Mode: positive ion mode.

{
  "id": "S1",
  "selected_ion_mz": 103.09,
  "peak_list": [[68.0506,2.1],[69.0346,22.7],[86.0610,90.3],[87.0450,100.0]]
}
No confident match or formula. tR 704 s.

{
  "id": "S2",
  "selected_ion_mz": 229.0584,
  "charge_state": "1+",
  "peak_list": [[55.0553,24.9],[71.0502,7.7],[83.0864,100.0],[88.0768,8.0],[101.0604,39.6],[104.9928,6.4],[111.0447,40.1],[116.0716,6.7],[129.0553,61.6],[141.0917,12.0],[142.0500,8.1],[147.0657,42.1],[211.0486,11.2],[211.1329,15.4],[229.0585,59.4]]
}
Small ions: 116.0716 C5H10NO2+, 111.0447 C6H7O2+, 88.0768 C4H10NO+, 71.0502 C4H7O+. tR 702 s.

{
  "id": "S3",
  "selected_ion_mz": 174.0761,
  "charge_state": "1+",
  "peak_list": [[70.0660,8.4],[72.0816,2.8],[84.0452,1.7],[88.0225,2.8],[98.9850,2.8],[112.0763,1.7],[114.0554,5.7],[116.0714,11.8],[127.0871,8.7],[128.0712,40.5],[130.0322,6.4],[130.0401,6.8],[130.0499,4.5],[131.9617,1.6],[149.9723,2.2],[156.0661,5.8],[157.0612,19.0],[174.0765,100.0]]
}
Small ions: 156.0661 C7H10NO3+, 130.0499 C5H8NO3+, 130.0401 C7H4N3+, 128.0712 C6H10NO2+, 116.0714 C5H10NO2+, 114.0554 C5H8NO2+, 72.0816 C4H10N+, 70.0660 C4H8N+. Often a marker: 70.0660 (proline immonium); isomers are possible. tR 701 s.

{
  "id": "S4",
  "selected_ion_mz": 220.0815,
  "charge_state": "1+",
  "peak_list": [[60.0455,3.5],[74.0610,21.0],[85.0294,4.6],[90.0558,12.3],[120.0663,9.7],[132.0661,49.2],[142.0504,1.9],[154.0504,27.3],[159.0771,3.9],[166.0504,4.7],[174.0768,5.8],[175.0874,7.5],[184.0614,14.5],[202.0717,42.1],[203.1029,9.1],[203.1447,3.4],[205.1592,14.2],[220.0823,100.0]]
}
Small ions: 159.0771 C6H11N2O3+, 154.0504 C7H8NO3+, 132.0661 C5H10NO3+, 120.0663 C4H10NO3+, 90.0558 C3H8NO2+, 85.0294 C4H5O2+, 74.0610 C3H8NO+. tR 631 s.

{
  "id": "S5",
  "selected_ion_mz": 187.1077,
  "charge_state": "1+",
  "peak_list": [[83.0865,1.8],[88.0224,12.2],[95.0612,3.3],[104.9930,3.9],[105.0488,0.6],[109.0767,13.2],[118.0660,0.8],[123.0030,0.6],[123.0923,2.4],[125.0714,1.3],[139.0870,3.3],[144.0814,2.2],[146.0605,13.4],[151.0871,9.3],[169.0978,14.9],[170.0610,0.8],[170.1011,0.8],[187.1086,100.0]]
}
Small ions: 169.0978 C8H13N2O2+, 139.0870 C7H11N2O+, 125.0714 C6H9N2O+, 123.0923 C7H11N2+, 109.0767 C6H9N2+, 95.0612 C5H7N2+, 83.0865 C6H11+. tR 495 s.

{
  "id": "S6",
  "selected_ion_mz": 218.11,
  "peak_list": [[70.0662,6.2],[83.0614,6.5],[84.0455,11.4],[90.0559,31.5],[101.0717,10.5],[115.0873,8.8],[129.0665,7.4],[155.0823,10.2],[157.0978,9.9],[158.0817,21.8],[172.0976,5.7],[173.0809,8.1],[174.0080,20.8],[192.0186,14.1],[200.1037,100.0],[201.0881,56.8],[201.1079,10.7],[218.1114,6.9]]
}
Small ions: 157.0978 C7H13N2O2+, 83.0614 C4H7N2+. tR 690 s.

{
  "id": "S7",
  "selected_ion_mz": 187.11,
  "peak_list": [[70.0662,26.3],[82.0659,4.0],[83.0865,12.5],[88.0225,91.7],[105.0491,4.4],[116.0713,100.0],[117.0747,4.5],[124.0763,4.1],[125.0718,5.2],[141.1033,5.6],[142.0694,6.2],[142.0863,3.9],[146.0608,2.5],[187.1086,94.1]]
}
Small ions: 141.1033 C7H13N2O+, 125.0718 C6H9N2O+, 116.0713 C5H10NO2+, 83.0865 C6H11+, 70.0662 C4H8N+. Often a marker: 70.0662 (proline immonium); isomers are possible. tR 633 s.

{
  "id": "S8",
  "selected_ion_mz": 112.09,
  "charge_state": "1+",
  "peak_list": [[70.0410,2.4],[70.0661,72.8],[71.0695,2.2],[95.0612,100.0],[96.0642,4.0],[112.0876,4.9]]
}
Not annotated. tR 499 s.

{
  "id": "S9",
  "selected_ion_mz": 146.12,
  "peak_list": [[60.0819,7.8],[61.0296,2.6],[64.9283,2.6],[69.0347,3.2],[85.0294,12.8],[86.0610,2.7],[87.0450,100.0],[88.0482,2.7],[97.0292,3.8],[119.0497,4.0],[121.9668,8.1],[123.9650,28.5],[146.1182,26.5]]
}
Small ions: 87.0450 C4H7O2+. tR 365 s.

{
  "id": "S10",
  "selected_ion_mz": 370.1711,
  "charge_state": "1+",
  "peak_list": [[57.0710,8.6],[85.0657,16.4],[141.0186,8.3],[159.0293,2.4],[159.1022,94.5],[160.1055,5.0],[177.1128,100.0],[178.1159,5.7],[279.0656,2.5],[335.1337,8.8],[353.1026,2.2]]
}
Small ions: 159.1022 C8H15O3+, 85.0657 C5H9O+. tR 414 s.

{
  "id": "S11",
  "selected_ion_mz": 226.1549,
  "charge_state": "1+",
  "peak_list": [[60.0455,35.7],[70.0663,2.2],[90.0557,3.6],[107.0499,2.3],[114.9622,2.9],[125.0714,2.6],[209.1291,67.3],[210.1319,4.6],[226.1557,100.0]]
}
Small ions: 90.0557 C3H8NO2+. tR 517 s.

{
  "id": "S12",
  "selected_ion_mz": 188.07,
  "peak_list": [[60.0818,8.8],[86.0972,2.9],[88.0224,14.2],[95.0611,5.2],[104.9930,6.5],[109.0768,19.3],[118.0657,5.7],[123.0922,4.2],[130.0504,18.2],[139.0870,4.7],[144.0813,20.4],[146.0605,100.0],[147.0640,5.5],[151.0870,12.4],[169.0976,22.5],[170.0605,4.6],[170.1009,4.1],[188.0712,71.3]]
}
Small ions: 144.0813 C10H10N+, 118.0657 C8H8N+, 109.0768 C6H9N2+, 95.0611 C5H7N2+. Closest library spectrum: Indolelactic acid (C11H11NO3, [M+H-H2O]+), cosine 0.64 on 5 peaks; too weak to name it. tR 498 s.

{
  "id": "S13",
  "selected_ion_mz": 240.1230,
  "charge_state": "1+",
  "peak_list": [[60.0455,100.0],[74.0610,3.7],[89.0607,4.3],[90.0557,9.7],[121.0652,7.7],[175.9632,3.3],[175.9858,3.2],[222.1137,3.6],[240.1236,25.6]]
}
Small ions: 121.0652 C8H9O+, 90.0557 C3H8NO2+. tR 417 s.

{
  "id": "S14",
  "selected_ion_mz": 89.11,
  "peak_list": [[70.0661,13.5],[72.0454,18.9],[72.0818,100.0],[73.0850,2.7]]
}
Small ions: 72.0818 C4H10N+. tR 537 s.

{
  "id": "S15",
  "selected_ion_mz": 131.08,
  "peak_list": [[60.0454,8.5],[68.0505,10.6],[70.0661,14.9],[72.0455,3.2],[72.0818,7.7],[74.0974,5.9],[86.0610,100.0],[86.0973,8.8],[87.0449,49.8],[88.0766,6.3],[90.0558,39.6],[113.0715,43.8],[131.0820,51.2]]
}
Not annotated. tR 658 s.

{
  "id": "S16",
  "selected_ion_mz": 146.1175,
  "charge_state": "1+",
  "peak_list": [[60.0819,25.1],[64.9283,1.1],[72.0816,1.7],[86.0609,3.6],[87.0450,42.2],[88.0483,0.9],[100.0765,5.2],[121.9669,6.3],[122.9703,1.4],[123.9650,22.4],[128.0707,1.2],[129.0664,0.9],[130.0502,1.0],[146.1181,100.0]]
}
Small ions: 100.0765 C5H10NO+, 87.0450 C4H7O2+, 86.0609 C4H8NO+. tR 585 s.

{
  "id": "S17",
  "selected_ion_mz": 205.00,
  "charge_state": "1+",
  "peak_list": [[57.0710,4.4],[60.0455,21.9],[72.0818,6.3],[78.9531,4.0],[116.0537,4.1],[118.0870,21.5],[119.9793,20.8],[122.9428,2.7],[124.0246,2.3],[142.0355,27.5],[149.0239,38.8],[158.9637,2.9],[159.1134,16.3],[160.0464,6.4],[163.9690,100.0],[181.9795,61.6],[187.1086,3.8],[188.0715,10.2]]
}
Not annotated. tR 546 s.

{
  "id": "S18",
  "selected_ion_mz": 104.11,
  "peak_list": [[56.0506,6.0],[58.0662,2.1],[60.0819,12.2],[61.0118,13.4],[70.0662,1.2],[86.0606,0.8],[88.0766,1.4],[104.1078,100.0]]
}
No confident match or formula. tR 511 s.

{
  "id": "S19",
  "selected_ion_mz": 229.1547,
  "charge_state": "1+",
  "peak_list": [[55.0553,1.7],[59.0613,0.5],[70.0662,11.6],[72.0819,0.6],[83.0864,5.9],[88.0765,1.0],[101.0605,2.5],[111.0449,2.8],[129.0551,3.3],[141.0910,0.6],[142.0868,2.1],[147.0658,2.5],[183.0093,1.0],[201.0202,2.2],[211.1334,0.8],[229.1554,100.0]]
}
Small ions: 142.0868 C7H12NO2+, 129.0551 C6H9O3+, 111.0449 C6H7O2+, 101.0605 C5H9O2+, 88.0765 C4H10NO+, 83.0864 C6H11+, 70.0662 C4H8N+. Often a marker: 70.0662 (proline immonium); isomers are possible. tR 515 s.

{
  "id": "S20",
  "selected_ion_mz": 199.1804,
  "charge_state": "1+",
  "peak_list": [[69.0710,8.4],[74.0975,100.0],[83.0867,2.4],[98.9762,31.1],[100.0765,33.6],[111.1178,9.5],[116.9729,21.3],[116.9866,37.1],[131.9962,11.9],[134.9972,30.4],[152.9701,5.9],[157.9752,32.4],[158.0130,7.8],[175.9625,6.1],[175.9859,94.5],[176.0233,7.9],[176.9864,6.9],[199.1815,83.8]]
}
Small ions: 111.1178 C8H15+, 100.0765 C5H10NO+, 74.0975 C4H12N+. tR 611 s.

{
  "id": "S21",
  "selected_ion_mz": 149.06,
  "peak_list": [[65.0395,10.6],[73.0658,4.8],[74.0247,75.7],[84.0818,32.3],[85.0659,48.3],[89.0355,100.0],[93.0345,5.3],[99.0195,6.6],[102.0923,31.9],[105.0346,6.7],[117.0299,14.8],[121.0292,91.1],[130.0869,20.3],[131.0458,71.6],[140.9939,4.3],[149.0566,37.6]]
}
Small ions: 102.0923 C5H12NO+, 93.0345 C6H5O+, 85.0659 C5H9O+, 84.0818 C5H10N+, 65.0395 C5H5+. Often a marker: 84.0818 (lysine or pipecolate immonium); isomers are possible. tR 637 s.

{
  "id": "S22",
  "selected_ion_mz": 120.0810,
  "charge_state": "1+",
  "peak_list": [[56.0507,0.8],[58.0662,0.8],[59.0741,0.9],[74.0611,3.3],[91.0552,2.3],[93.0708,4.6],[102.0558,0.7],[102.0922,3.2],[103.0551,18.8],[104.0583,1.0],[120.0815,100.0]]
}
Small ions: 103.0551 C8H7+, 93.0708 C7H9+, 91.0552 C7H7+. tR 456 s.

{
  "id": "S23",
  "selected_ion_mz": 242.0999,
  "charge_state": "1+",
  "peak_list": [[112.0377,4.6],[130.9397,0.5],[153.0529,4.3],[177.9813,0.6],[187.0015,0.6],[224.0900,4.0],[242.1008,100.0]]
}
No confident match or formula. tR 446 s.

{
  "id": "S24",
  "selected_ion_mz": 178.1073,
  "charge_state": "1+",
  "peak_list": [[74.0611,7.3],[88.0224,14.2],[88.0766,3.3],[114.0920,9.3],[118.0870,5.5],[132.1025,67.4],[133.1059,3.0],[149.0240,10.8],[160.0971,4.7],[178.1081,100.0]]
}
Small ions: 132.1025 C6H14NO2+, 118.0870 C5H12NO2+, 114.0920 C6H12NO+. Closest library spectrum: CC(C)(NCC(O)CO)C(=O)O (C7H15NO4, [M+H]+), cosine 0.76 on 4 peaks; too weak to name it. tR 580 s.

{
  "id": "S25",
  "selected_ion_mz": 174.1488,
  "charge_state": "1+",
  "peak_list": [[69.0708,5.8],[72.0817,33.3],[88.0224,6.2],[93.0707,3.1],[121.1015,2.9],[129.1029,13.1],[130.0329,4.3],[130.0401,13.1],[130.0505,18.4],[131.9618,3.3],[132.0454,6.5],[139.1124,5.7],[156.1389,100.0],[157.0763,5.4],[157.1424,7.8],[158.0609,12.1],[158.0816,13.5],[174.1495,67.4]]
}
Small ions: 156.1389 C9H18NO+, 129.1029 C6H13N2O+, 72.0817 C4H10N+, 69.0708 C5H9+. tR 557 s.

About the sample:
Species: Avena barbata
MS platform: Q Exactive
Preparation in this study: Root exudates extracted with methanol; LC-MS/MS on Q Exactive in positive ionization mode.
Material: root exudate
Setting: hydroponic culture
Method: positive mode, MS/MS, Q Exactive
Time: 9 weeks
Extract: methanol
Dataset: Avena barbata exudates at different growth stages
Tags: Plant exudates, LCMS, Avena
